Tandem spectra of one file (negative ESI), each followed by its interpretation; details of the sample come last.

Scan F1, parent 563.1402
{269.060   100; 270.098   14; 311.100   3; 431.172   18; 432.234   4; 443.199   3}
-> Best ion formula, uncertain: C26H27O14-. This ion alone may not settle the call. Estimated probability 0.89. It comes off at 46.5 min. CE 35.
Peak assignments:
431.172 C23H27O8- (C3O6 lost)

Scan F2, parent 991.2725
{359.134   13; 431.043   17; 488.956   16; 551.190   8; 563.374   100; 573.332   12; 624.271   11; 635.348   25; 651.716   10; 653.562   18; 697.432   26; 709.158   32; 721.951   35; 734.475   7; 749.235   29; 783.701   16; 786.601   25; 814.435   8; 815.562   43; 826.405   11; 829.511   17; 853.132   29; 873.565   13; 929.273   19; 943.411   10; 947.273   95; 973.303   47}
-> Best ion formula, uncertain: C45H51O25-. This scan alone may not settle the call. Some main peaks are unassigned, so the spectrum may be mixed. It comes off at 46.5 min. CE 35.

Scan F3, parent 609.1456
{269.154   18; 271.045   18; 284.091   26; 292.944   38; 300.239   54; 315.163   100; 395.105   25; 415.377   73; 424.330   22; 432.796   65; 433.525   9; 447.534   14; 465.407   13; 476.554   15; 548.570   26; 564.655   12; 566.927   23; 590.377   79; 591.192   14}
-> Best ion formula, uncertain: C27H29O16-. Some main peaks are unassigned, so the spectrum may be mixed. It comes off at 46.5 min. CE 35.

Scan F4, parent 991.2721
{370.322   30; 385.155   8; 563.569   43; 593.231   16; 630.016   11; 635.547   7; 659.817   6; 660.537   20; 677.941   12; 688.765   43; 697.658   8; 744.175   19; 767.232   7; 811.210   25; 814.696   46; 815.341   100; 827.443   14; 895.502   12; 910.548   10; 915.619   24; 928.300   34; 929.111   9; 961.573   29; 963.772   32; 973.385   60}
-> Best ion formula, uncertain: C45H51O25-. Some main peaks are unassigned, so the spectrum may be mixed. It comes off at 46.5 min. CE 35.

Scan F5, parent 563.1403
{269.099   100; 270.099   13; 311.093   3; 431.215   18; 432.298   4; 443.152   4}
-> Best ion formula, uncertain: C26H27O14-. This ion alone may not settle the call. It comes off at 46.5 min. CE 35.

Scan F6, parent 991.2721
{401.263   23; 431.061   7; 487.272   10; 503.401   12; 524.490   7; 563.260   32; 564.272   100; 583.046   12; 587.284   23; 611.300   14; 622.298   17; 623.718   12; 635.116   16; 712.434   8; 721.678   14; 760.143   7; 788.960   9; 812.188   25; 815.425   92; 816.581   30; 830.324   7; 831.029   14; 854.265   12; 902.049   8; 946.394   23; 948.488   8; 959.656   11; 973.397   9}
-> Best ion formula, uncertain: C45H51O25-. This scan alone may not settle the call. It comes off at 46.5 min. CE 35.

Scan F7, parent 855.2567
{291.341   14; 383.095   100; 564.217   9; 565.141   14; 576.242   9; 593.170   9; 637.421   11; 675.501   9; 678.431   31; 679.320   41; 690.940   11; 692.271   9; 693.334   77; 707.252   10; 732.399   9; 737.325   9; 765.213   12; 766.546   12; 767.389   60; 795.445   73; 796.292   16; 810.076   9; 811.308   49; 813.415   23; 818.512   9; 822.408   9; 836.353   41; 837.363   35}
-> Best ion formula, uncertain: C38H47O22-. This scan alone may not settle the call. Some main peaks are unassigned, so the spectrum may be mixed. It comes off at 46.6 min. CE 35.

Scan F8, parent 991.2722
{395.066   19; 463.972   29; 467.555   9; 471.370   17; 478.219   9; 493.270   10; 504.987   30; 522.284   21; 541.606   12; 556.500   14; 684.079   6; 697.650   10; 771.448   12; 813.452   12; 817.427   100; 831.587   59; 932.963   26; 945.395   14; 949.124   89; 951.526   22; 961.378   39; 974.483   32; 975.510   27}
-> Best ion formula, uncertain: C45H51O25-. Some main peaks are unassigned, so the spectrum may be mixed. It comes off at 46.6 min. CE 35.

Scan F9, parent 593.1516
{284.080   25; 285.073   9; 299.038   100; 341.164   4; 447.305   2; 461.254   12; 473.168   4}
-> Best ion formula, uncertain: C27H29O15-. This scan alone may not settle the call. It comes off at 46.6 min. CE 35.

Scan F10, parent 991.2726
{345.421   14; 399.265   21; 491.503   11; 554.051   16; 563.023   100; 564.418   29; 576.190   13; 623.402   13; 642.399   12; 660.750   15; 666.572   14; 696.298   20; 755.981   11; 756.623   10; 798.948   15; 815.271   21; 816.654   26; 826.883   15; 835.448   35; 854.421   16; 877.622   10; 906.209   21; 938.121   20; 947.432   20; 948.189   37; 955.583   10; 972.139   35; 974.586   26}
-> Likely formula C43H48O23 ([M+CH3COO]-, ion C45H51O25-). Some main peaks are unassigned, so the spectrum may be mixed. It comes off at 46.6 min. CE 35.

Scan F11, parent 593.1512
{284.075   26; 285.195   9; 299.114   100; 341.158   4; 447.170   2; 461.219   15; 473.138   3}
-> Best ion formula, uncertain: C27H29O15-. Estimated probability 0.66. It comes off at 46.6 min. CE 35.
Peak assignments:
299.114 C14H19O7-
Ranked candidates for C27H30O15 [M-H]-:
0.20 kaempferol-3-O-rutinoside, CC1OC(OCC2OC(Oc3c(-c4ccc(O)cc4)oc4cc(O)cc(O)c4c3=O)C(O)C(O)C2O)C(O)C(O)C1O
0.80 other

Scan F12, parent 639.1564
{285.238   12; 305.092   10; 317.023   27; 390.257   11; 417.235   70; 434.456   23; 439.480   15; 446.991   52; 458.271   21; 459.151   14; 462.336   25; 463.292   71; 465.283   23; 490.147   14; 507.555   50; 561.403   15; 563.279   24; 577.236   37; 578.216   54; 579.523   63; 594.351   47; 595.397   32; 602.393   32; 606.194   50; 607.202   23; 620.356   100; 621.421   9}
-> Best ion formula, uncertain: C28H31O17-. Some main peaks are unassigned, so the spectrum may be mixed. It comes off at 46.6 min. CE 35.

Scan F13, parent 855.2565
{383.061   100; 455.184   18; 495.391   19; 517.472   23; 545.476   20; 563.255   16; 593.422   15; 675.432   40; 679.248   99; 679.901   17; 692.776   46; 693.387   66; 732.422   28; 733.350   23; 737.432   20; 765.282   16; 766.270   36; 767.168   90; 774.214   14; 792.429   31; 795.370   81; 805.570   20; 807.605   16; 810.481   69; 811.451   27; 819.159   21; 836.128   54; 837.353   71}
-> Best ion formula, uncertain: C38H47O22-. Some main peaks are unassigned, so the spectrum may be mixed. It comes off at 46.7 min. CE 35.

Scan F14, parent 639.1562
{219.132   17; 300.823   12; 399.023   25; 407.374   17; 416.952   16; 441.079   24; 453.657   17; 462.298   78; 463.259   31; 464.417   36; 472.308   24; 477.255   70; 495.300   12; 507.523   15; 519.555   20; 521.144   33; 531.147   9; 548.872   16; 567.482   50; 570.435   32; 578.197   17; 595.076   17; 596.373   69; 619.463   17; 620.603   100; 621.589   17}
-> Best ion formula, uncertain: C28H31O17-. Some main peaks are unassigned, so the spectrum may be mixed. It comes off at 46.7 min. CE 35.

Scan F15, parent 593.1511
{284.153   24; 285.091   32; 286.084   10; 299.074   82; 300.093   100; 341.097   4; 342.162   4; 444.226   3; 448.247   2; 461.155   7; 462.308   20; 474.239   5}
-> Best ion formula, uncertain: C27H29O15-. This scan alone may not settle the call. It comes off at 46.7 min. CE 35.

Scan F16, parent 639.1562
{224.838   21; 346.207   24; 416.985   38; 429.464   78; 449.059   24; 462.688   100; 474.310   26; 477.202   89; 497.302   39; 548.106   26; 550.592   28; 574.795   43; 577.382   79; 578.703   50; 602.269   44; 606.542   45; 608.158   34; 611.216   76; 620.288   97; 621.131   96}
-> Best ion formula, uncertain: C28H31O17-. This scan alone may not settle the call. Some main peaks are unassigned, so the spectrum may be mixed. It comes off at 46.7 min. CE 35.

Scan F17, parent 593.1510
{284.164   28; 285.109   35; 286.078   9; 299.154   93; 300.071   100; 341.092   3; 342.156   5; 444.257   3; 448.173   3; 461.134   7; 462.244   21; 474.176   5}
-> Best ion formula, uncertain: C27H29O15-. This scan alone may not settle the call. Some main peaks are unassigned, so the spectrum may be mixed. It comes off at 46.7 min. CE 35.

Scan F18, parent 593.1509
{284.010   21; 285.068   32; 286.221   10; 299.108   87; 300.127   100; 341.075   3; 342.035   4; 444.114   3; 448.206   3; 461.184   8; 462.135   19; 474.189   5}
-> Composition C27H29O15-; not identified further. This scan alone may not settle the call. Some main peaks are unassigned, so the spectrum may be mixed. It comes off at 46.7 min. CE 35.

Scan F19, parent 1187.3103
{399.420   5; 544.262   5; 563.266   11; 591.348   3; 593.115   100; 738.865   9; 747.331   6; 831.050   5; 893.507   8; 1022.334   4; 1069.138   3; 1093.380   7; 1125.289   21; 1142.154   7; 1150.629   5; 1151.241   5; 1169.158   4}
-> Best ion formula, uncertain: C54H59O30-. This ion alone may not settle the call. Some main peaks are unassigned, so the spectrum may be mixed. It comes off at 46.8 min. CE 35.

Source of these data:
Listed for the study as a whole: Petroselinum crispum, blank sample
MS platform: LTQ-FT (Thermo Fisher Scientific)
This injection: cultivar: Paramount; treatment: greenhouse grown, 34S labeled; tissue: shoot; organism: Petroselinum crispum
Data set: LC-MS analysis of parsley
